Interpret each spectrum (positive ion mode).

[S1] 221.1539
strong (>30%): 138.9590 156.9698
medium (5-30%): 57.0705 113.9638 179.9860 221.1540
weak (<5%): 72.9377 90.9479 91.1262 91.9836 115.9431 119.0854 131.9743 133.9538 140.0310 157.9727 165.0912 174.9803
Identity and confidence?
Best ion formula, uncertain: C14H21O2+. This spectrum alone may not be enough to confirm it. Some main peaks are unassigned, so the spectrum may be mixed. tR 10.5 min.

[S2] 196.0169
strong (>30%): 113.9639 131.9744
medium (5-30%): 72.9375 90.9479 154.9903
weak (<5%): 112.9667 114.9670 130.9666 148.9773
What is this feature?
Reads as inorganic or metal-containing ion. tR 10.5 min.

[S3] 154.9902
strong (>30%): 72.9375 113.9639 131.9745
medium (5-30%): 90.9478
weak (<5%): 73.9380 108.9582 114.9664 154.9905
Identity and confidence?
Reads as inorganic or metal-containing ion. tR 10.6 min.

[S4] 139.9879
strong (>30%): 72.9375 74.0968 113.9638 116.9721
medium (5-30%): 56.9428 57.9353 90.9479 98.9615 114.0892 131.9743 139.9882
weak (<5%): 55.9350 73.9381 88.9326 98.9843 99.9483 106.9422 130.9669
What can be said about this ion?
Reads as inorganic or metal-containing ion. tR 10.6 min.

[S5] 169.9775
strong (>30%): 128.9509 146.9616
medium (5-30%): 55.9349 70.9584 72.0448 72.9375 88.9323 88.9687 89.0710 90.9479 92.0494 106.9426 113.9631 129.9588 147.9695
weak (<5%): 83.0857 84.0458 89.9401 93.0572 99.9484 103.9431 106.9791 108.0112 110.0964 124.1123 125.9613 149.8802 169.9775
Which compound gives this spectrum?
Reads as inorganic or metal-containing ion. tR 10.6 min.

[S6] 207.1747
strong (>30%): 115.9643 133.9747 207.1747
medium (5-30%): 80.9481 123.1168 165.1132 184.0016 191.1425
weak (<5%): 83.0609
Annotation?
Best ion formula, uncertain: C14H23O+. This spectrum alone may not be enough to confirm it. Some main peaks are unassigned, so the spectrum may be mixed. tR 10.6 min.

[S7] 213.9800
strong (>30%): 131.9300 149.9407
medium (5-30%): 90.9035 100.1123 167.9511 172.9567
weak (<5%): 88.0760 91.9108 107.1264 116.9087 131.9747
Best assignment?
Reads as inorganic or metal-containing ion. tR 10.6 min.

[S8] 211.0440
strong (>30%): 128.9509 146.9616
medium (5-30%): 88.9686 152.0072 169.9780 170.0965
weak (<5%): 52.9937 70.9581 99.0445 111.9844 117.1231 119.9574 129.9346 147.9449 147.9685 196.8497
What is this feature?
Reads as inorganic or metal-containing ion. tR 10.7 min.

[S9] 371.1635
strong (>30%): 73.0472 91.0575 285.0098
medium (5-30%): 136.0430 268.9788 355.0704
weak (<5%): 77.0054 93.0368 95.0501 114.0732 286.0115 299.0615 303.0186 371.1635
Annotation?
Reads as siloxane background ion. tR 10.7 min.

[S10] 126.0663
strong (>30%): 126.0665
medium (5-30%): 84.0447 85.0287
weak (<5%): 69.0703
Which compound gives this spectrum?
C5H8N3O+; most likely C5H7N3O as [M+H]+. No structure assigned. tR 10.7 min.
Assigned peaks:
- m/z 84.0447 C4H6NO+ (CH2N2 lost)
- m/z 126.0665 C5H8N3O+ precursor
Chance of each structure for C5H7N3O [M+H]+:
- 2-amino-4-hydroxy-6-methylpyrimidine, Cc1cc(O)nc(N)n1 0.21
- none of these 0.79

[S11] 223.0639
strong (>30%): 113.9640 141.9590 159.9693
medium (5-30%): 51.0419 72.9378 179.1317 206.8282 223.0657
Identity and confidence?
Reads as inorganic or metal-containing ion. A better scan would help confirm this. tR 10.8 min.

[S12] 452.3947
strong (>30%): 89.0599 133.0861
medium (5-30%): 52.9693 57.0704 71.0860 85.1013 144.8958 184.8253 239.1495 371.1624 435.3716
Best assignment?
[M+NH4]+ of C24H50O6; a weak lead is CCCCCCCCCCCCCCOCCOCCOCCOCCOCCO or something close to it. Class: Organooxygen compounds. tR 10.8 min.
Assigned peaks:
- m/z 57.0704 C4H9+
- m/z 71.0860 C5H11+
- m/z 85.1013 C6H13+
- m/z 239.1495 C10H23O6+
Chance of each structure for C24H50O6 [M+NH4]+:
- CCCCCCCCCCCCCCOCCOCCOCCOCCOCCO 0.35
- none of these 0.65

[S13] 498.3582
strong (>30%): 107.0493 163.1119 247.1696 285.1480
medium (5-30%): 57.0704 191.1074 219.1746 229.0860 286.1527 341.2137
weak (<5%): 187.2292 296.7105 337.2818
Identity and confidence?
C31H48NO4+; most likely C31H44O4 as [M+NH4]+. No structure assigned. tR 10.8 min.
Assigned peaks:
- m/z 57.0704 C4H9+
- m/z 107.0493 C7H7O+
- m/z 163.1119 C11H15O+
- m/z 191.1074 C12H15O2+
- m/z 219.1746 C15H23O+
- m/z 229.0860 C14H13O3+
- m/z 247.1696 C16H23O2+
- m/z 285.1480 C18H21O3+

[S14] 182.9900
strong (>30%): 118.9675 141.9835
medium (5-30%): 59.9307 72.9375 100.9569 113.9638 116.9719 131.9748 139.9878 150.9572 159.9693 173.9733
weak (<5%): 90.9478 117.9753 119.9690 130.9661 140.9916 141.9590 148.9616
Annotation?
Reads as inorganic or metal-containing ion. tR 10.9 min.

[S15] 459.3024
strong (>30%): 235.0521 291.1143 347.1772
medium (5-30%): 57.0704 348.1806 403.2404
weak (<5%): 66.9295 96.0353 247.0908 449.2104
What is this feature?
C28H44O3P+; most likely C28H43O3P as [M+H]+. No structure assigned. Class: Benzene and substituted derivatives. tR 11.0 min.
Assigned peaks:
- m/z 57.0704 C4H9+
- m/z 235.0521 C12H12O3P+
- m/z 291.1143 C16H20O3P+ (C12H24 lost)
- m/z 347.1772 C20H28O3P+ (C8H16 lost)
- m/z 403.2404 C24H36O3P+ (C4H8 lost)
Chance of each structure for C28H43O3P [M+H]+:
- bis(2,4-ditert-butylphenyl) hydrogen phosphite, CC(C)(C)c1ccc(OP(O)Oc2ccc(C(C)(C)C)cc2C(C)(C)C)c(C(C)(C)C)c1 0.30
- bis(3,5-ditert-butylphenyl) hydrogen phosphite, CC(C)(C)c1cc(OP(O)Oc2cc(C(C)(C)C)cc(C(C)(C)C)c2)cc(C(C)(C)C)c1 0.03
- bis(3,4-ditert-butylphenyl) hydrogen phosphite, CC(C)(C)c1ccc(OP(O)Oc2ccc(C(C)(C)C)c(C(C)(C)C)c2)cc1C(C)(C)C 0.03
- none of these 0.64

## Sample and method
MS platform: Q Exactive
Run details: run type: blank
Project: ONR Primary - Rat - fecal
Keywords: ONR, Stool, metabolomics, sleep, GNPS
Accession: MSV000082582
